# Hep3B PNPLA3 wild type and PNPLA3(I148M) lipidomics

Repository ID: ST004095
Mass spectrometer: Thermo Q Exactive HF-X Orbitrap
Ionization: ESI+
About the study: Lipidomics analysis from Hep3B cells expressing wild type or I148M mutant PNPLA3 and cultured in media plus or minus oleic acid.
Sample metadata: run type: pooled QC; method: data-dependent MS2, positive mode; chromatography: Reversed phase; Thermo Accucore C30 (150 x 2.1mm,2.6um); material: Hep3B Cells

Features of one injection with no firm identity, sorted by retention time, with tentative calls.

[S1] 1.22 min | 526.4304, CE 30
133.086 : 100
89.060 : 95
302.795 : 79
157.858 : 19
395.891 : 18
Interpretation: C27H60NO8+; most likely C27H56O8 as [M+NH4]+. No structure assigned. Likely class: Organooxygen compounds. A better scan would help confirm this. (p = 0.92).
Ranked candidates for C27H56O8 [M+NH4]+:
  CCCCCCCCCCCCCOCCOCCOCCOCCOCCOCCOCCO (17%)
  CCCCCCCCCCCC(C)OCCOCCOCCOCCOCCOCCOCCO (in silico) (9%)
  something else (74%)

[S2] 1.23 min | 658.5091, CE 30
89.060 : 100 C4H9O2+
133.086 : 84 C6H13O3+
302.800 : 45
563.289 : 20
191.057 : 18 C10H9NO3+•
291.067 : 18
636.483 : 17
152.903 : 17
168.051 : 16 C4H10NO6+
133.960 : 16
275.714 : 16
149.848 : 15
285.222 : 14 C20H29O+
Interpretation: Best ion formula, uncertain: C33H72NO11+. (p = 0.53).
Ranked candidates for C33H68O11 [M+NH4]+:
  C13-Alcohol-10-ethoxylate, CCCCCCCCCCCCCOCCOCCOCCOCCOCCOCCOCCOCCOCCOCCO (17%)
  something else (83%)

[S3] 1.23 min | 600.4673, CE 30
89.060 : 100 C4H9O2+
133.086 : 83 C6H13O3+
302.803 : 41
302.784 : 30
438.962 : 23
133.081 : 23
442.399 : 20
188.174 : 20
400.863 : 19
Interpretation: Tentatively Polidocanol, CCCCCCCCCCCCOCCOCCOCCOCCOCCOCCOCCOCCOCCO or a related isomer (C30H62O10, [M+NH4]+). (p = 0.56).
Ranked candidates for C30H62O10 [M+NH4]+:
  Polidocanol, CCCCCCCCCCCCOCCOCCOCCOCCOCCOCCOCCOCCOCCO (56%)
  CCCCCCOCCOCCOCCOCCOCCOCCOCCOCCOCCOCCCCCC (11%)
  CCCCCCCOCCOCCOCCOCCOCCOCCOCCOCCOCCOCCCCC (10%)
  CCCCCCCCOCCOCCOCCOCCOCCOCCOCCOCCOCCOCCCC (4%)
  something else (19%)

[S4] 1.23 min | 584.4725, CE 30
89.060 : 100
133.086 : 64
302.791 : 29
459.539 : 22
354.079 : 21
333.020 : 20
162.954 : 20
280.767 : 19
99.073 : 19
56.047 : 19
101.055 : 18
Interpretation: Best ion formula, uncertain: C30H66NO9+.

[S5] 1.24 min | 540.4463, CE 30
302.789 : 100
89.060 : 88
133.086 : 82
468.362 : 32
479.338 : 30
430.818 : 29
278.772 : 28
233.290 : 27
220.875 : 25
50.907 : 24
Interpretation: Best ion formula, uncertain: C28H62NO8+. Much of the strong signal is not assigned to this ion.

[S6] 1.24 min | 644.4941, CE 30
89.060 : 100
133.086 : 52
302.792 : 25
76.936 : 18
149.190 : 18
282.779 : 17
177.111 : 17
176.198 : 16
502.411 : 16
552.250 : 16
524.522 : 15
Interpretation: Tentatively CCCCCCCCCCCCOCCOCCOCCOCCOCCOCCOCCOCCOCCOCCO or a related isomer (C32H66O11, [M+NH4]+).

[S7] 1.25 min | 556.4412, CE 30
89.060 : 100 C4H9O2+
302.794 : 82
133.086 : 56 C6H13O3+
533.846 : 20
179.031 : 18
Interpretation: Best ion formula, uncertain: C28H62NO9+. (p = 0.89).
Ranked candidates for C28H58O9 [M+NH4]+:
  Octaethylene glycol monododecyl ether, CCCCCCCCCCCCOCCOCCOCCOCCOCCOCCOCCOCCO (30%)
  CCCCCCOCCOCCOCCOCCOCCOCCOCCOCCOCCCCCC (7%)
  CCCCCCCOCCOCCOCCOCCOCCOCCOCCOCCOCCCCC (7%)
  something else (56%)

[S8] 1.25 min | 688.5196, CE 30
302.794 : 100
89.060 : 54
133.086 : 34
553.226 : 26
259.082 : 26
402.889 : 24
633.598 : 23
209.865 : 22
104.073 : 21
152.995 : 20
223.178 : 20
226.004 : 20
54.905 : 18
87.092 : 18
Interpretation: No confident match or formula.

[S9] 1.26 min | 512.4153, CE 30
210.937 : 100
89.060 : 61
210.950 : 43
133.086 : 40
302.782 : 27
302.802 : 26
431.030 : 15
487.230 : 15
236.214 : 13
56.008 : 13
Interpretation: Best ion formula, uncertain: C26H58NO8+. Much of the strong signal is not assigned to this ion.

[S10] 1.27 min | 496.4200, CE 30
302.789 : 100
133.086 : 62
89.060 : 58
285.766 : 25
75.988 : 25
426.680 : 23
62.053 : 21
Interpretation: Best ion formula, uncertain: C26H58NO7+. Much of the strong signal is not assigned to this ion.

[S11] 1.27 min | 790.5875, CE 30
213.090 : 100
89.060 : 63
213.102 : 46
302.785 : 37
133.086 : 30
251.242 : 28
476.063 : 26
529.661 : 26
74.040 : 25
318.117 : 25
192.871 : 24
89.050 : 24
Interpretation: No confident match or formula.

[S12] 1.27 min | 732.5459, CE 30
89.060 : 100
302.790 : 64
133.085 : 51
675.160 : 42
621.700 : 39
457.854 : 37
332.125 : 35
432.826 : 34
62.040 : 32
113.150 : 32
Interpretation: Best ion formula, uncertain: C36H78NO13+. Much of the strong signal is not assigned to this ion.

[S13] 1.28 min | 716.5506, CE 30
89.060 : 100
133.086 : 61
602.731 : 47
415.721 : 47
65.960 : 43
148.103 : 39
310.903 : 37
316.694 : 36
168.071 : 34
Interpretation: Best ion formula, uncertain: C36H78NO12+. Much of the strong signal is not assigned to this ion.

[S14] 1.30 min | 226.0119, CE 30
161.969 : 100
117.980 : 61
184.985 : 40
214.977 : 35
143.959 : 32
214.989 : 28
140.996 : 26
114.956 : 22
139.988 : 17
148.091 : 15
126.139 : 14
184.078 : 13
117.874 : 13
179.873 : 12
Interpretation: Likely inorganic or metal-containing ion. (p = 0.80) The spectrum may be mixed.

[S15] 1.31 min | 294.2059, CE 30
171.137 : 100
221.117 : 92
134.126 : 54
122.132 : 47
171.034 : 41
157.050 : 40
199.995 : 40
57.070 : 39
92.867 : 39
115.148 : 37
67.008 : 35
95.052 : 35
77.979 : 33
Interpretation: Best ion formula, uncertain: C17H28NO3+. Much of the strong signal is not assigned to this ion. The spectrum may be mixed.

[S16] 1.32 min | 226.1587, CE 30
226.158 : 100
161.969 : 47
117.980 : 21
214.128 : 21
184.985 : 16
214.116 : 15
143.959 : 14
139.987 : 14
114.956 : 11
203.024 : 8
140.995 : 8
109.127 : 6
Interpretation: Likely inorganic or metal-containing ion. (p = 0.80) The spectrum may be mixed.

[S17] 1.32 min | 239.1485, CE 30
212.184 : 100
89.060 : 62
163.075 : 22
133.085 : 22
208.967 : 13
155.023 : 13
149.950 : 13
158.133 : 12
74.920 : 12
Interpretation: Best ion formula, uncertain: C10H23O6+. This spectrum alone may not be enough to confirm it. Much of the strong signal is not assigned to this ion. The spectrum may be mixed.

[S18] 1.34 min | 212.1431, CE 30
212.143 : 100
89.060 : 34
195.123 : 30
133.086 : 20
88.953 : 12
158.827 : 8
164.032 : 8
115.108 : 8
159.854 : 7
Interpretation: No confident match or formula. The spectrum may be mixed.

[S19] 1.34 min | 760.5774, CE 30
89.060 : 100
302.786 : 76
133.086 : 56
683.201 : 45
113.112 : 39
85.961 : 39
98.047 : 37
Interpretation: Best ion formula, uncertain: C38H82NO13+. Much of the strong signal is not assigned to this ion.

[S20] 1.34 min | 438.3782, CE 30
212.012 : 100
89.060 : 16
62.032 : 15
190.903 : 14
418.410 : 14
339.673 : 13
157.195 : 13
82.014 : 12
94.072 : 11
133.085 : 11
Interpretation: Unknown.

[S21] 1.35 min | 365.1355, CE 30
211.037 : 100 C11H8NaO3+
365.136 : 27 precursor
302.796 : 25
211.049 : 21
120.921 : 14
96.873 : 11
179.147 : 11
271.835 : 11
Interpretation: Tentatively Di(propylene glycol) dibenzoate, CC(COCC(C)OC(=O)c1ccccc1)OC(=O)c1ccccc1 (C20H22O5, [M+Na]+). Another ion of the same compound would help confirm this. (p = 0.55)

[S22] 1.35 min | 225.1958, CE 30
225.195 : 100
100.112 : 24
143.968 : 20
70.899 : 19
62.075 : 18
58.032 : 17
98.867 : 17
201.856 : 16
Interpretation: Best ion formula, uncertain: C13H25N2O+.

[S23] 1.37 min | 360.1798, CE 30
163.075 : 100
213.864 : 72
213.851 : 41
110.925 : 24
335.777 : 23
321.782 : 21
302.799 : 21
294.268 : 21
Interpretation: The ion is C20H26NO5+. Another ion of the same compound would help confirm this. Much of the strong signal is not assigned to this ion.

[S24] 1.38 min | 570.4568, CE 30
89.060 : 100 C4H9O2+
133.086 : 86 C6H13O3+
302.785 : 20
177.112 : 15 C8H17O4+
62.023 : 14
335.830 : 14
494.952 : 14
335.852 : 14
50.041 : 13
547.186 : 13
65.955 : 13
63.966 : 11
Interpretation: Best ion formula, uncertain: C29H64NO9+. This spectrum alone may not be enough to confirm it. (p = 0.76)

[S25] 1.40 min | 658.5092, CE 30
89.060 : 100 C4H9O2+
133.086 : 83 C6H13O3+
302.784 : 39
302.803 : 35
221.774 : 19
415.176 : 19
544.791 : 18
111.948 : 17
142.036 : 16
166.881 : 15
Interpretation: Best ion formula, uncertain: C33H72NO11+. (p = 0.69).
Ranked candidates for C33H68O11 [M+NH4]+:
  C13-Alcohol-10-ethoxylate, CCCCCCCCCCCCCOCCOCCOCCOCCOCCOCCOCCOCCOCCOCCO (16%)
  something else (84%)
